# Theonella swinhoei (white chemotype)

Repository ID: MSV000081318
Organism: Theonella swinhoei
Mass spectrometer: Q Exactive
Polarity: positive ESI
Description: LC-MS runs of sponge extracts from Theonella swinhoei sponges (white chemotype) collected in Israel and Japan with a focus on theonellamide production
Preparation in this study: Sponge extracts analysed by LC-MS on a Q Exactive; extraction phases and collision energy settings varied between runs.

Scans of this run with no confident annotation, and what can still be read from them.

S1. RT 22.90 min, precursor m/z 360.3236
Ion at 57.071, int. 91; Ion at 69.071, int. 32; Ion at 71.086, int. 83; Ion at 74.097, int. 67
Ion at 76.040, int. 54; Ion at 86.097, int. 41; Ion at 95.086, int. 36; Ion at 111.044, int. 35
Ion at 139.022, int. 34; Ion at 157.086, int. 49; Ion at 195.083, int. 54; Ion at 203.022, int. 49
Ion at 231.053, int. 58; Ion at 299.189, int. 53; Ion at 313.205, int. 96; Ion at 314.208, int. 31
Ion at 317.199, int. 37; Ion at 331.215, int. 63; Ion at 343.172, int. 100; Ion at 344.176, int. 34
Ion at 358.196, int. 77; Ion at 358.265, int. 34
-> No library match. No confident formula. By mass alone: 111.044 C6H7O2+, 95.086 C7H11+, 86.097 C5H12N+, 76.040 C2H6NO2+, 74.097 C4H12N+, 71.086 C5H11+, 69.071 C5H9+, 57.071 C4H9+. Possible markers: 86.097 (leucine or isoleucine immonium).

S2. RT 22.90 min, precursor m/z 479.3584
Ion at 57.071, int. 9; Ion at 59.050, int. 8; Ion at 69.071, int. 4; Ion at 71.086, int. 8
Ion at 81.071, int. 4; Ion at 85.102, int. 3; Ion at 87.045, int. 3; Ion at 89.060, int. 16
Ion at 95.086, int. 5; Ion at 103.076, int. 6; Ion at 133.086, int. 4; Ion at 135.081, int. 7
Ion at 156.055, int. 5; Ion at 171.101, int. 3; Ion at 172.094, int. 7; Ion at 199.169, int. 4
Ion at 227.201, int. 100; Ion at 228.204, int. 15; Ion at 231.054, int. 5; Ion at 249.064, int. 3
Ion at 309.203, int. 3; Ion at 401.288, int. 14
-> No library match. No confident formula. By mass alone: 135.081 C9H11O+, 103.076 C5H11O2+, 89.060 C4H9O2+, 71.086 C5H11+, 59.050 C3H7O+, 57.071 C4H9+. Possible markers: 89.060 (polyethylene glycol unit).

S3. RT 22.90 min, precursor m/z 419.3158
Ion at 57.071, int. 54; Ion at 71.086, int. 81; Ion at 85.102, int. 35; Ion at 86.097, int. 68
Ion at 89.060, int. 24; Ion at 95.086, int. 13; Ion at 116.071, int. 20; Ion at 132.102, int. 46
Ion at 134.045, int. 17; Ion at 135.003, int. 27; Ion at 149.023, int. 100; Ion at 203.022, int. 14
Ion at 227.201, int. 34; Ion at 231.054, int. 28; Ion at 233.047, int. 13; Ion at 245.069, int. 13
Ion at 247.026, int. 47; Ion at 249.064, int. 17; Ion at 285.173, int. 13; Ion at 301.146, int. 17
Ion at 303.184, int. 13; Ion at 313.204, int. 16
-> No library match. No confident formula. By mass alone: 132.102 C6H14NO2+, 116.071 C5H10NO2+, 95.086 C7H11+, 89.060 C4H9O2+, 86.097 C5H12N+, 85.102 C6H13+, 71.086 C5H11+, 57.071 C4H9+. Possible markers: 89.060 (polyethylene glycol unit), 86.097 (leucine or isoleucine immonium).

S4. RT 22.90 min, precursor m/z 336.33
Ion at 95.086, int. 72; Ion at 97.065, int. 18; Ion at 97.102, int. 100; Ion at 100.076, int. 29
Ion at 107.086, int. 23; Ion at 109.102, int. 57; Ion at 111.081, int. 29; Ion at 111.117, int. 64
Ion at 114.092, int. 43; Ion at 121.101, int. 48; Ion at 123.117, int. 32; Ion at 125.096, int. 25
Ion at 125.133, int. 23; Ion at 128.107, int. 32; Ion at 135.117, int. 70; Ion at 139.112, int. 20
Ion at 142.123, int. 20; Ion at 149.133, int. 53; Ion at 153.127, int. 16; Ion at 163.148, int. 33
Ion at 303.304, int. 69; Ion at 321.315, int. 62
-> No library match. No confident formula. By mass alone: 135.117 C10H15+, 125.133 C9H17+, 125.096 C8H13O+, 123.117 C9H15+, 121.101 C9H13+, 114.092 C6H12NO+, 111.117 C8H15+, 111.081 C7H11O+, 109.102 C8H13+, 107.086 C8H11+, 100.076 C5H10NO+, 97.102 C7H13+, 97.065 C6H9O+, 95.086 C7H11+.

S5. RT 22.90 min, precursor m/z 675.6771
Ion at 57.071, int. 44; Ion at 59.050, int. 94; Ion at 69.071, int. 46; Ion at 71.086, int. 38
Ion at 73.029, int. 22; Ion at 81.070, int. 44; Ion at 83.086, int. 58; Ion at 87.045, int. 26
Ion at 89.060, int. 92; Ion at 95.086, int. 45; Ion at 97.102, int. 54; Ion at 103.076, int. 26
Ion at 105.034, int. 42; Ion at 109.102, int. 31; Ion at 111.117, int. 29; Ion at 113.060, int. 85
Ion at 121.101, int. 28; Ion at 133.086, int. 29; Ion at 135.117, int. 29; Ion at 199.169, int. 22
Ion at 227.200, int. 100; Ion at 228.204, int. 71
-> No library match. No confident formula. By mass alone: 135.117 C10H15+, 121.101 C9H13+, 113.060 C6H9O2+, 111.117 C8H15+, 109.102 C8H13+, 103.076 C5H11O2+, 97.102 C7H13+, 95.086 C7H11+, 89.060 C4H9O2+, 87.045 C4H7O2+, 83.086 C6H11+, 81.070 C6H9+, 73.029 C3H5O2+, 71.086 C5H11+, 69.071 C5H9+, 59.050 C3H7O+, 57.071 C4H9+. Possible markers: 89.060 (polyethylene glycol unit).

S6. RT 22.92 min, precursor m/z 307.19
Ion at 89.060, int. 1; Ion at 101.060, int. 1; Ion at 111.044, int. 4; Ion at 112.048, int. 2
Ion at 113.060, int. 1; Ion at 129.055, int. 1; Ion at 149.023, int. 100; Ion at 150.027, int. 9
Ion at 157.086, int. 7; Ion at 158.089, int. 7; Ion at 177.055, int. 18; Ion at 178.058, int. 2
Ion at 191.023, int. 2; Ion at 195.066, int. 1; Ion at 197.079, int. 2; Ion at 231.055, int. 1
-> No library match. No confident formula.

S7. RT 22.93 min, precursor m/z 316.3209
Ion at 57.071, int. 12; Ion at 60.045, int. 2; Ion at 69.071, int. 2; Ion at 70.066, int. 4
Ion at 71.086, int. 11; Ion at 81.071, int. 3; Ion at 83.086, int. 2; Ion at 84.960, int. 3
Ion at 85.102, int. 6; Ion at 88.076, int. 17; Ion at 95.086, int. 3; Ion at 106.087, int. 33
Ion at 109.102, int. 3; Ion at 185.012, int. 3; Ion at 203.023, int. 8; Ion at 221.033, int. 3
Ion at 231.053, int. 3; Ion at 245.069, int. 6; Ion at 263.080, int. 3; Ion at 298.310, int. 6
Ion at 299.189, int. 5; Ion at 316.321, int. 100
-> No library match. No confident formula. By mass alone: 109.102 C8H13+, 106.087 C4H12NO2+, 95.086 C7H11+, 88.076 C4H10NO+, 85.102 C6H13+, 83.086 C6H11+, 81.071 C6H9+, 71.086 C5H11+, 70.066 C4H8N+, 69.071 C5H9+, 60.045 C2H6NO+, 57.071 C4H9+.

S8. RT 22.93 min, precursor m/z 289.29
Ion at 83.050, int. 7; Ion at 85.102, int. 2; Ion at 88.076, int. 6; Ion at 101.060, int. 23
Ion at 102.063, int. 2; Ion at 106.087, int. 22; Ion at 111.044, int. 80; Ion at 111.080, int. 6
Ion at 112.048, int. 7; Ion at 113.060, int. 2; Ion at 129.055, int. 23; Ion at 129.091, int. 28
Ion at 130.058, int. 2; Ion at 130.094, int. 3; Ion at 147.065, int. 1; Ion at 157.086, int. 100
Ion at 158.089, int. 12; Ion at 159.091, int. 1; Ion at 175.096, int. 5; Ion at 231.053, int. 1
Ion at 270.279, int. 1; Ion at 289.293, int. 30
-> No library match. No confident formula. By mass alone: 88.076 C4H10NO+, 83.050 C5H7O+.

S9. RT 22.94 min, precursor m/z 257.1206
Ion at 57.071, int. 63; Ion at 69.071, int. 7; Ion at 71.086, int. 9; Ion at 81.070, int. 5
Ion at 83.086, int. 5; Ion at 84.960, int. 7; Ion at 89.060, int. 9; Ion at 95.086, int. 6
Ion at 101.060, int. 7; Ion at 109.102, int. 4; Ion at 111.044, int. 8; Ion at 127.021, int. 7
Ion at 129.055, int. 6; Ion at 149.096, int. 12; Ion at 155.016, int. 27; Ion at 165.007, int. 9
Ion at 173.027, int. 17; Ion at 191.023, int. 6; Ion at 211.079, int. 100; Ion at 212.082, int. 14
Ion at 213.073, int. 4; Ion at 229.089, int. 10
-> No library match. No confident formula. By mass alone: 129.055 C6H9O3+, 111.044 C6H7O2+, 101.060 C5H9O2+, 95.086 C7H11+, 89.060 C4H9O2+, 81.070 C6H9+, 71.086 C5H11+, 69.071 C5H9+, 57.071 C4H9+.

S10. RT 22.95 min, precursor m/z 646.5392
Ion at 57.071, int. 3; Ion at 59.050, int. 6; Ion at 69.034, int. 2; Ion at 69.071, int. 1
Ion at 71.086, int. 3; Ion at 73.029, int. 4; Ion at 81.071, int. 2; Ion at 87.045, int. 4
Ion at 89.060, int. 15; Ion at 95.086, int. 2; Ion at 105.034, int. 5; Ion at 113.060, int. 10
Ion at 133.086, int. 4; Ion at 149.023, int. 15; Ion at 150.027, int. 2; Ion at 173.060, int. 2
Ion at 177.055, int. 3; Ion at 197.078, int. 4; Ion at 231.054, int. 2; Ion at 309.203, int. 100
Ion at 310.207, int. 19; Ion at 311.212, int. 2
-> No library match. No confident formula. By mass alone: 113.060 C6H9O2+, 89.060 C4H9O2+, 59.050 C3H7O+.

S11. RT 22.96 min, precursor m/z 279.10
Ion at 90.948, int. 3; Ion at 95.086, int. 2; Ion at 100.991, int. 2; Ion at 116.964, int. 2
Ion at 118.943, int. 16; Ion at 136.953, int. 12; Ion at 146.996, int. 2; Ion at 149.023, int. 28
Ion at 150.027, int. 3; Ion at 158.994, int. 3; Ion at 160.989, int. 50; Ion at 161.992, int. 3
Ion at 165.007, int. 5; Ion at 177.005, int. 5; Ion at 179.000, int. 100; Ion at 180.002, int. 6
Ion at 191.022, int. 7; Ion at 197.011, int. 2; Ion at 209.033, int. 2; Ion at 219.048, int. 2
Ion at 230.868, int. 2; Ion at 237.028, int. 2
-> Likely metal adduct ion. (p = 0.51)

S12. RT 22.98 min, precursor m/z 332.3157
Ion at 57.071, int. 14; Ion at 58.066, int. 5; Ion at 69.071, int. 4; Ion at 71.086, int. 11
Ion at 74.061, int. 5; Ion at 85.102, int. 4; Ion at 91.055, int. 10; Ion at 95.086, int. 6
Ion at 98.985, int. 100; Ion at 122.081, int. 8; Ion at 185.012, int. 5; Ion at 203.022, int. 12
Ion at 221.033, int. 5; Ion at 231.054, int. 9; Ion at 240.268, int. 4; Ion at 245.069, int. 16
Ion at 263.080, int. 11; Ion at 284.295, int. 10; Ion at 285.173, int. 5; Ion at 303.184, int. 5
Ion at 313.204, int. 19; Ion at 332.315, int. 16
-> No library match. No confident formula. By mass alone: 122.081 C4H12NO3+, 95.086 C7H11+, 91.055 C7H7+, 74.061 C3H8NO+, 71.086 C5H11+, 58.066 C3H8N+, 57.071 C4H9+.

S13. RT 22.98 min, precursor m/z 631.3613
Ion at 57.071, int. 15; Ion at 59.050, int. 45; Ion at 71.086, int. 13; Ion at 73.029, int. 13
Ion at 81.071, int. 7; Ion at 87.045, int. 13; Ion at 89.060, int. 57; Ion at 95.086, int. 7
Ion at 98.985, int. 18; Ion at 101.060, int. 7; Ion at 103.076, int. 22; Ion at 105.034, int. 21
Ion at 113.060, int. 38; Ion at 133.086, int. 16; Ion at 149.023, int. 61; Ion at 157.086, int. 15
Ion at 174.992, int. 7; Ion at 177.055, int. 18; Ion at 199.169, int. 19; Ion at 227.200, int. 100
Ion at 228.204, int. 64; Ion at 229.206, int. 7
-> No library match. No confident formula. By mass alone: 133.086 C6H13O3+, 113.060 C6H9O2+, 103.076 C5H11O2+, 101.060 C5H9O2+, 95.086 C7H11+, 89.060 C4H9O2+, 87.045 C4H7O2+, 81.071 C6H9+, 73.029 C3H5O2+, 71.086 C5H11+, 59.050 C3H7O+, 57.071 C4H9+. Possible markers: 133.086 (polyethylene glycol unit), 89.060 (polyethylene glycol unit).

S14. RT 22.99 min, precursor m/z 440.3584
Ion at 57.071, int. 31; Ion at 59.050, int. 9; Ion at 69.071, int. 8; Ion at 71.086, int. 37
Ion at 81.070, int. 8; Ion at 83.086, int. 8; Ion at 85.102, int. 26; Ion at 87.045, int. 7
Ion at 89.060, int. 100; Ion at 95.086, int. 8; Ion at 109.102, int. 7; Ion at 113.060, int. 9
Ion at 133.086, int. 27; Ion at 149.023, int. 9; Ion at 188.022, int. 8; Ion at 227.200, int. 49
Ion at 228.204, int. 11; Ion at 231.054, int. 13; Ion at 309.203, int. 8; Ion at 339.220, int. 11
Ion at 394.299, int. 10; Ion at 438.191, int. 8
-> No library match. No confident formula. By mass alone: 133.086 C6H13O3+, 113.060 C6H9O2+, 109.102 C8H13+, 95.086 C7H11+, 89.060 C4H9O2+, 87.045 C4H7O2+, 85.102 C6H13+, 83.086 C6H11+, 81.070 C6H9+, 71.086 C5H11+, 69.071 C5H9+, 59.050 C3H7O+, 57.071 C4H9+. Possible markers: 133.086 (polyethylene glycol unit), 89.060 (polyethylene glycol unit).

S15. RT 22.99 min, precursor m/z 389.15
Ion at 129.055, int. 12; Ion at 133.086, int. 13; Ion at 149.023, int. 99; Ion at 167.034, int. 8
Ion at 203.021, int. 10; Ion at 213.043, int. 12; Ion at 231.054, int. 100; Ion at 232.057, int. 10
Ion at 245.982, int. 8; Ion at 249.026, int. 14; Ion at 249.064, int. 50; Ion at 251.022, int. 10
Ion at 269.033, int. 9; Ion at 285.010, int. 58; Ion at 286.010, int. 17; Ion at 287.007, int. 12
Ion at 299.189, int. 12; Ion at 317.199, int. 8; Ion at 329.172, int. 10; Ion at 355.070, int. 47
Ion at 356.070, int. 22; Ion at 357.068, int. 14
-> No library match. No confident formula. By mass alone: 129.055 C6H9O3+.

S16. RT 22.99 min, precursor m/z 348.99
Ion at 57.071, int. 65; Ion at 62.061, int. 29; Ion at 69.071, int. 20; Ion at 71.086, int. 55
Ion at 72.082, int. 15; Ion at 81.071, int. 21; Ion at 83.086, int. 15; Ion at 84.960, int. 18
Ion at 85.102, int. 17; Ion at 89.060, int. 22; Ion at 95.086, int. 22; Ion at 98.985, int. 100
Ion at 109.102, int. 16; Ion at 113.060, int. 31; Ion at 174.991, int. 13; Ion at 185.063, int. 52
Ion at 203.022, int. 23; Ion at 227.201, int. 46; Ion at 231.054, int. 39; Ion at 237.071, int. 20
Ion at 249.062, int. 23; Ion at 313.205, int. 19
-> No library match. No confident formula. By mass alone: 113.060 C6H9O2+, 109.102 C8H13+, 95.086 C7H11+, 89.060 C4H9O2+, 85.102 C6H13+, 83.086 C6H11+, 81.071 C6H9+, 72.082 C4H10N+, 71.086 C5H11+, 69.071 C5H9+, 62.061 C2H8NO+. Possible markers: 89.060 (polyethylene glycol unit).

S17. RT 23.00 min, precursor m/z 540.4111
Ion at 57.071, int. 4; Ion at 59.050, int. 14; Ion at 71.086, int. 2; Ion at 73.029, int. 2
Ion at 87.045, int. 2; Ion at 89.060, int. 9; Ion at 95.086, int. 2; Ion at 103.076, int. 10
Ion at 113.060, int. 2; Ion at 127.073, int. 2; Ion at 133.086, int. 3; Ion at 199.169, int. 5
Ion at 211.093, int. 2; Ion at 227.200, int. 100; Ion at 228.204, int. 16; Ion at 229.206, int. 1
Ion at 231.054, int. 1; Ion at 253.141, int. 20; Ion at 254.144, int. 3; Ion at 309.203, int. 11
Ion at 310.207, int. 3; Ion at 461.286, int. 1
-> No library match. No confident formula. By mass alone: 103.076 C5H11O2+, 89.060 C4H9O2+, 59.050 C3H7O+.

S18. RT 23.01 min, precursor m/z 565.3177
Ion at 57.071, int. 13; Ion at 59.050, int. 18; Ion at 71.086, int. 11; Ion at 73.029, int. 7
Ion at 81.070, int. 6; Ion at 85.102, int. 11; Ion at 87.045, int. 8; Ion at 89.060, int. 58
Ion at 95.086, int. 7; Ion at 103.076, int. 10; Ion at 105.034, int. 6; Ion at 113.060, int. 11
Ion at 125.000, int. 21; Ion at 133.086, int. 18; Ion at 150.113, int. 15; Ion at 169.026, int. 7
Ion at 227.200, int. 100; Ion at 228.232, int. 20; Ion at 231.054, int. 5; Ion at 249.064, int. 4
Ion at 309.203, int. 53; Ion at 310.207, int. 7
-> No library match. No confident formula. By mass alone: 150.113 C6H16NO3+, 113.060 C6H9O2+, 103.076 C5H11O2+, 95.086 C7H11+, 89.060 C4H9O2+, 87.045 C4H7O2+, 85.102 C6H13+, 81.070 C6H9+, 73.029 C3H5O2+, 71.086 C5H11+, 59.050 C3H7O+. Possible markers: 89.060 (polyethylene glycol unit).

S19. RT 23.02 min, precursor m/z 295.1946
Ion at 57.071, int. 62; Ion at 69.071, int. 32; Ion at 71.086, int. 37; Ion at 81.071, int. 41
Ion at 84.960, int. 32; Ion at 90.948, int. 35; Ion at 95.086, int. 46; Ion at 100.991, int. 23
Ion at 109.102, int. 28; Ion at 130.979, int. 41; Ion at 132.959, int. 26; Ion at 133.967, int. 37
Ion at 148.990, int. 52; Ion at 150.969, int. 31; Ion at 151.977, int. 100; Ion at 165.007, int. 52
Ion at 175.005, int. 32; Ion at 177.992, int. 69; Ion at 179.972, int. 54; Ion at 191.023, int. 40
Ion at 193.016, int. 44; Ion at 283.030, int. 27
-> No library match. No confident formula. By mass alone: 109.102 C8H13+, 95.086 C7H11+, 81.071 C6H9+, 71.086 C5H11+, 69.071 C5H9+.

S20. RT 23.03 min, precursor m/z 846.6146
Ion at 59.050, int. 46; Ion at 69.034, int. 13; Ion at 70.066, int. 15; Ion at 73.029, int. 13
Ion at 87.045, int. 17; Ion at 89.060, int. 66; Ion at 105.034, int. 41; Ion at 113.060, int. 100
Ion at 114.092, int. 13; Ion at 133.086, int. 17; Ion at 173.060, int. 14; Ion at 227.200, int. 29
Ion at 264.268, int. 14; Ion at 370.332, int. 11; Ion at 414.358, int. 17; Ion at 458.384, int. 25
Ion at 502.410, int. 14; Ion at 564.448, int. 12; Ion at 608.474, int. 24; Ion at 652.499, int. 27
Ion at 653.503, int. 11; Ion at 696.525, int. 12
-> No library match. No confident formula. By mass alone: 133.086 C6H13O3+, 114.092 C6H12NO+, 113.060 C6H9O2+, 89.060 C4H9O2+, 87.045 C4H7O2+, 73.029 C3H5O2+, 70.066 C4H8N+, 69.034 C4H5O+, 59.050 C3H7O+. Possible markers: 133.086 (polyethylene glycol unit), 89.060 (polyethylene glycol unit), 70.066 (proline immonium).

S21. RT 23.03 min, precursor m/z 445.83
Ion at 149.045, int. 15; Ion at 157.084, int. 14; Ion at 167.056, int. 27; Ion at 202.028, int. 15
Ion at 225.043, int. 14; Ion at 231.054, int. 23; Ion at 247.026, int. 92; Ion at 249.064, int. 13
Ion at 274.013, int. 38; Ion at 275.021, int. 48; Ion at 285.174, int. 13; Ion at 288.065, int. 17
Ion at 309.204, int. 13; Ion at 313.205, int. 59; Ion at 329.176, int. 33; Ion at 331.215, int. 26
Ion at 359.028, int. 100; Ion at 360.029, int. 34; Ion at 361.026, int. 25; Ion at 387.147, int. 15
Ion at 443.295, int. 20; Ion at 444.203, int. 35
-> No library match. No confident formula. By mass alone: 149.045 C5H9O5+.

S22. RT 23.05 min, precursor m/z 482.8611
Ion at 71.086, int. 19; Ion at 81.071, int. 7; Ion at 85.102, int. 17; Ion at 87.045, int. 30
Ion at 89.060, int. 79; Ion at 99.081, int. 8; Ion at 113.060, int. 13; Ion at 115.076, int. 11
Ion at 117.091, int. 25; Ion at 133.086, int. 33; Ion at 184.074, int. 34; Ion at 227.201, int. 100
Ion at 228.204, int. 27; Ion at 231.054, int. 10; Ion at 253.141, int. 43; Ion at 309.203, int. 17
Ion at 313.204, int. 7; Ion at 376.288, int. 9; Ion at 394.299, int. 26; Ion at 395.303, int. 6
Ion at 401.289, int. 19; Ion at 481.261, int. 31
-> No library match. No confident formula. By mass alone: 133.086 C6H13O3+, 117.091 C6H13O2+, 115.076 C6H11O2+, 113.060 C6H9O2+, 99.081 C6H11O+, 89.060 C4H9O2+, 87.045 C4H7O2+, 85.102 C6H13+, 81.071 C6H9+, 71.086 C5H11+. Possible markers: 133.086 (polyethylene glycol unit), 89.060 (polyethylene glycol unit).
